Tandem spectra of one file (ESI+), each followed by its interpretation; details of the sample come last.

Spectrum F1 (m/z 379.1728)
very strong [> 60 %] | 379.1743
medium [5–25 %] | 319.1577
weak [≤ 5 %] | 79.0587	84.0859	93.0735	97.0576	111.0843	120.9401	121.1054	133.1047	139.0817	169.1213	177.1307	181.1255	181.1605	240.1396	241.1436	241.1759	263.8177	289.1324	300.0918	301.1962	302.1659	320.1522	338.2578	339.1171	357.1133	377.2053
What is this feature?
Ion formula C18H28NaO7+; adduct and structure open. This scan alone may not settle the call. Elutes at 277 s.

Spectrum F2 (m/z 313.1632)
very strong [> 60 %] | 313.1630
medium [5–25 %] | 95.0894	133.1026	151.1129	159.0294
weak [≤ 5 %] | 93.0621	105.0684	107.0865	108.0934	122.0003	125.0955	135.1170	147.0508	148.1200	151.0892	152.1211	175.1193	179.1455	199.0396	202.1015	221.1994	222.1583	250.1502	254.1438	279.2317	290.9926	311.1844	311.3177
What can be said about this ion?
Ion formula probably C14H26NaO6+. This scan alone may not settle the call. Elutes at 295 s.

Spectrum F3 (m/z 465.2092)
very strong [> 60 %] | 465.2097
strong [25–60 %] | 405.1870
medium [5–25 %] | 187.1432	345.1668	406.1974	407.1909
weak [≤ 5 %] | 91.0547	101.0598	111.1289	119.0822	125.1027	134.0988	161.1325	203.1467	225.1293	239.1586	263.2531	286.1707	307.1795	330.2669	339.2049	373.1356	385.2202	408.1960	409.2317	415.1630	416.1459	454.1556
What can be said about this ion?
Ion formula probably C22H34NaO9+. This scan alone may not settle the call. Elutes at 294 s.

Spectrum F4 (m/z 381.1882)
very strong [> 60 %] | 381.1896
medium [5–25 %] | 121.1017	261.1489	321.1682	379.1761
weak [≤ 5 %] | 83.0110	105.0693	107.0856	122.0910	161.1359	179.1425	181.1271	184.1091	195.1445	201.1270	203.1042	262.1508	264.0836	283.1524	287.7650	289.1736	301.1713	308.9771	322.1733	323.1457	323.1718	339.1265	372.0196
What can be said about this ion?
Ion formula probably C18H30NaO7+. Elutes at 287 s.
Peaks: 381.1896: C18H30NaO7+ precursor | 323.1457: C15H24NaO6+ | 261.1489: C16H21O3+ | 203.1042: C11H16NaO2+ | 201.1270: C14H17O+ | 179.1425: C12H19O+ | 121.1017: C9H13+ | 107.0856: C8H11+ | 105.0693: C8H9+ | 83.0110: C2H4NaO2+

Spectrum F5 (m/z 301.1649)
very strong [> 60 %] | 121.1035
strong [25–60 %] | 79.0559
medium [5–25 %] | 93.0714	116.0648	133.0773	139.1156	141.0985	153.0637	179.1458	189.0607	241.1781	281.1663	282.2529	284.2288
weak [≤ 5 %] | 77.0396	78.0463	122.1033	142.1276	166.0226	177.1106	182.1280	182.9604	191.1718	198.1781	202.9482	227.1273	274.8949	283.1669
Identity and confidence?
Ion formula probably C15H25O6+. This scan alone may not settle the call. Much of the strong signal is not assigned to this ion. Elutes at 282 s.

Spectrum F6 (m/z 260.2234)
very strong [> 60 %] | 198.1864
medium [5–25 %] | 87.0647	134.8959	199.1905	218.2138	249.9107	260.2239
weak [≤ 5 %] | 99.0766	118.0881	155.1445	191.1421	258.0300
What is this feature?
Ion formula probably C14H30NO3+. This scan alone may not settle the call. Elutes at 280 s.

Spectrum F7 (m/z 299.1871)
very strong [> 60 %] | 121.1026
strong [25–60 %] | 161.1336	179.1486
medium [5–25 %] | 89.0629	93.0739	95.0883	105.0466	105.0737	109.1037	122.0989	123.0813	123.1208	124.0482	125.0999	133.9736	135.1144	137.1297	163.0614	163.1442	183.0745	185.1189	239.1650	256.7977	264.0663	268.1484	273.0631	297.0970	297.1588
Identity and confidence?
Ion formula C16H27O5+; adduct and structure open. This scan alone may not settle the call. Elutes at 284 s.

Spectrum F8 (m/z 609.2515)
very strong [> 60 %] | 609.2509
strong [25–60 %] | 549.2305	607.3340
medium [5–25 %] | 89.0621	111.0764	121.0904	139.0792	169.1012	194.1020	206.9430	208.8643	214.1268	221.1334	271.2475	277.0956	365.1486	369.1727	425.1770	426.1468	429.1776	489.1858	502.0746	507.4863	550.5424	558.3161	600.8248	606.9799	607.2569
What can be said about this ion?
Ion formula probably C28H42NaO13+. This scan alone may not settle the call. Elutes at 289 s.

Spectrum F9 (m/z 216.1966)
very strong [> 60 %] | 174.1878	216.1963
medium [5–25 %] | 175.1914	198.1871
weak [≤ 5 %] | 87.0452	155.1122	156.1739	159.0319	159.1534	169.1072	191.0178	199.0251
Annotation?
Ion formula C12H26NO2+; adduct and structure open. This scan alone may not settle the call. Elutes at 276 s.

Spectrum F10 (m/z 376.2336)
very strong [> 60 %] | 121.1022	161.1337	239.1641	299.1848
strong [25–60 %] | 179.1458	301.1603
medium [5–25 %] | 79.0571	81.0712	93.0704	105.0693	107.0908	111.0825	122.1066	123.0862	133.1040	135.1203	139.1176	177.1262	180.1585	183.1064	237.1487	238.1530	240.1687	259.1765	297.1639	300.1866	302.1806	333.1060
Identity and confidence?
Ion formula C18H34NO7+; adduct and structure open. This scan alone may not settle the call. Elutes at 285 s.

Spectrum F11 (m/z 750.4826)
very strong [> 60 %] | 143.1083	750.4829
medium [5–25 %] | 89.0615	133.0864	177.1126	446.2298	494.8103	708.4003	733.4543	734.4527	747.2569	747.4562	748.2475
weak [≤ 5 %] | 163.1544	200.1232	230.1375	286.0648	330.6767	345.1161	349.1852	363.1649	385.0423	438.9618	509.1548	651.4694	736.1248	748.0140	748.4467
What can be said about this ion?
Ion formula probably C34H72NO16+. This scan alone may not settle the call. Elutes at 274 s.

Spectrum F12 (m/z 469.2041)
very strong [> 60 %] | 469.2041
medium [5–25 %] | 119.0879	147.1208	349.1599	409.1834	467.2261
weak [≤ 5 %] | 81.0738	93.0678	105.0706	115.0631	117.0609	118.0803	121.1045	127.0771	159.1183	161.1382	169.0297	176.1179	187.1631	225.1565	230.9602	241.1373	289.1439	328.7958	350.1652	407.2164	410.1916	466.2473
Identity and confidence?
Ion formula probably C21H34NaO10+. This scan alone may not settle the call. Elutes at 297 s.

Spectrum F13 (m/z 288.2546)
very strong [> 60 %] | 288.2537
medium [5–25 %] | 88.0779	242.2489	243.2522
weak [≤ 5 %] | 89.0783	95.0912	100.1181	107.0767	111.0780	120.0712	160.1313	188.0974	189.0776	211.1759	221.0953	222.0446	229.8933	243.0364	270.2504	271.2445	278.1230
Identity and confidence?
C16H34NO3+; most likely C16H33NO3 as [M+H]+. No structure assigned. This scan alone may not settle the call. Elutes at 292 s.
Peaks: 288.2537: C16H34NO3+ precursor | 242.2489: C15H32NO+

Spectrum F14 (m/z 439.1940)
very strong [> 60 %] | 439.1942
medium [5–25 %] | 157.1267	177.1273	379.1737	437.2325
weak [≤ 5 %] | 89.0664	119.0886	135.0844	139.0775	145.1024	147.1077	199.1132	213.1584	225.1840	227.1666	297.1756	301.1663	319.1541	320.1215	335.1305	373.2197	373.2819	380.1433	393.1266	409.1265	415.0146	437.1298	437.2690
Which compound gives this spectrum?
Ion formula probably C20H32NaO9+. This scan alone may not settle the call. Elutes at 280 s.

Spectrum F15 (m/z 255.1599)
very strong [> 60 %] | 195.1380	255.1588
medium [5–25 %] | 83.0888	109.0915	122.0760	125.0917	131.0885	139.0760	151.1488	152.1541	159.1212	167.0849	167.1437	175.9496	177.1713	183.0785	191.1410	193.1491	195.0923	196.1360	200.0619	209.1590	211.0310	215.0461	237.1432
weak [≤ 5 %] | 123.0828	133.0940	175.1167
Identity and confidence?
C14H23O4+; most likely C14H22O4 as [M+H]+. No structure assigned. This scan alone may not settle the call. Elutes at 275 s.
Peaks: 255.1588: C14H23O4+ precursor | 195.1380: C12H19O2+ | 167.1437: C11H19O+ | 167.0849: C13H11+ | 151.1488: C11H19+ | 139.0760: C8H11O2+

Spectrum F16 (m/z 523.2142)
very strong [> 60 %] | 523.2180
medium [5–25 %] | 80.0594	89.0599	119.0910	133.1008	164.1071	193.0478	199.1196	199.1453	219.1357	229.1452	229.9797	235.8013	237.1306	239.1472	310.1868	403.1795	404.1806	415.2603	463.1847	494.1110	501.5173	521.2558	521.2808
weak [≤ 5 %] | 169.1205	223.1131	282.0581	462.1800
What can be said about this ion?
By mass alone: 164.1071 C10H14NO+, 89.0599 C4H9O2+. Commonly read as 89.0599 (polyethylene glycol unit), though other structures fit. Elutes at 274 s.

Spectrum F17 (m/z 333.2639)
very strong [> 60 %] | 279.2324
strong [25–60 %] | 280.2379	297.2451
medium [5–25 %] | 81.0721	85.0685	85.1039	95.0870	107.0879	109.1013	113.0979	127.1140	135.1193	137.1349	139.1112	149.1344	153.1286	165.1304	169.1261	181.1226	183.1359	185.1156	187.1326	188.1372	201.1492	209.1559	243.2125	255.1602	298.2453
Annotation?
C18H37O5+; most likely C18H36O5 as [M+H]+. No structure assigned. This scan alone may not settle the call. Elutes at 292 s.
Peaks: 279.2324: C18H31O2+ | 201.1492: C11H21O3+ | 187.1326: C10H19O3+ | 181.1226: C11H17O2+ | 139.1112: C9H15O+ | 109.1013: C8H13+

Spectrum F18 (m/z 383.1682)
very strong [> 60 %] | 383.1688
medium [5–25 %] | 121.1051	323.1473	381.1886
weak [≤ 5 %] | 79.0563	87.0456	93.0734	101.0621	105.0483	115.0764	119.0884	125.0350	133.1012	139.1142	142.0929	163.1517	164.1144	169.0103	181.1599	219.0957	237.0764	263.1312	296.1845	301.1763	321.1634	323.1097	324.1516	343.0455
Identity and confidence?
Ion formula probably C17H28NaO8+. This scan alone may not settle the call. Elutes at 282 s.

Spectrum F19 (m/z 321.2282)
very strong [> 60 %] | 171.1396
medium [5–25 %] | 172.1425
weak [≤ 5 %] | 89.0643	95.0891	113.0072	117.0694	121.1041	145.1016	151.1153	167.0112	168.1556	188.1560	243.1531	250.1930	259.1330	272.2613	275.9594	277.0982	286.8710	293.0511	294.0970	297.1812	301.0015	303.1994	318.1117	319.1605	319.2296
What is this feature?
Ion formula C16H33O6+; adduct and structure open. This scan alone may not settle the call. Elutes at 295 s.

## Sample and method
Source: Homo sapiens
MS platform: maXis
Preparation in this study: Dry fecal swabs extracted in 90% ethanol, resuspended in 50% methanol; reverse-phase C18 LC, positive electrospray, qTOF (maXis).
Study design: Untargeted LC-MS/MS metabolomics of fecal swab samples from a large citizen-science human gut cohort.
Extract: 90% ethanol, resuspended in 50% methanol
Material: feces
Project: AmericanGut3K dataset
